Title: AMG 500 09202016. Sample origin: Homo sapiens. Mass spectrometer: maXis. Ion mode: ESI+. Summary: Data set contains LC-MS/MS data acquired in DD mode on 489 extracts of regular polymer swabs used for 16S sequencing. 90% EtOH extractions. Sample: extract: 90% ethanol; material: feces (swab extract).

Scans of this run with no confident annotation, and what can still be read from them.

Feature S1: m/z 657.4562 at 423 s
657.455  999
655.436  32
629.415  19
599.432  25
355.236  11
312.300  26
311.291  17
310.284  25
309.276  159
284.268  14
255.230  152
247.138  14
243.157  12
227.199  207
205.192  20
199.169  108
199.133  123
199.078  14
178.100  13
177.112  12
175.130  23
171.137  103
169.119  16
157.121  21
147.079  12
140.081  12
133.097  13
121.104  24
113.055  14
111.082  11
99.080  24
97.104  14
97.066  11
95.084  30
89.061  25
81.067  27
Likely formula C34H66O10 ([M+Na]+, ion C34H66NaO10+). Class: Fatty Acyls. This scan alone may not settle the call.
Peaks:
  95.084 C7H11+
  97.066 C6H9O+
  99.080 C6H11O+
  169.119 C8H18NaO2+
  171.137 C10H19O2+
  199.133 C11H19O3+
  199.169 C12H23O2+
  227.199 C14H27O2+
  255.230 C16H31O2+
  309.276 C18H38NaO2+
  657.455 C34H66NaO10+ (precursor)
Structure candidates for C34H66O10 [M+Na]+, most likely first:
  CCCCCCCCCCCC(=O)OCCOCCOCCOCCOCCOCCOCCOC(=O)CCCCCCC 39%
  CCCCCCCCCCCC(=O)OCCOCCOCCOCCOCCOCCOCCOC(=O)C(CC)CCCC 19%
  something else 42%

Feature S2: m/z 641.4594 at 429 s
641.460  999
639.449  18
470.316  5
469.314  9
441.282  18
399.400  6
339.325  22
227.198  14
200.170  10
Composition C34H66NaO9+; not identified further. This scan alone may not settle the call.

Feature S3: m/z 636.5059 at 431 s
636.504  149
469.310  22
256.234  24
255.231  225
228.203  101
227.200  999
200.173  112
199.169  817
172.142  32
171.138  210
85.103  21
[M+NH4]+ of C34H66O9; a weak lead is CCCCCCCCCCCC(=O)OCCOCCOCCOCCOCCOCCOC(=O)CCCCCCCCC or something close to it.
Peaks:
  171.138 C10H19O2+
  199.169 C12H23O2+
  227.200 C14H27O2+
  255.231 C16H31O2+
  636.504 C34H70NO9+ (precursor)
Structure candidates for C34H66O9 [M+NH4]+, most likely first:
  CCCCCCCCCCCC(=O)OCCOCCOCCOCCOCCOCCOC(=O)CCCCCCCCC 63%
  something else 37%
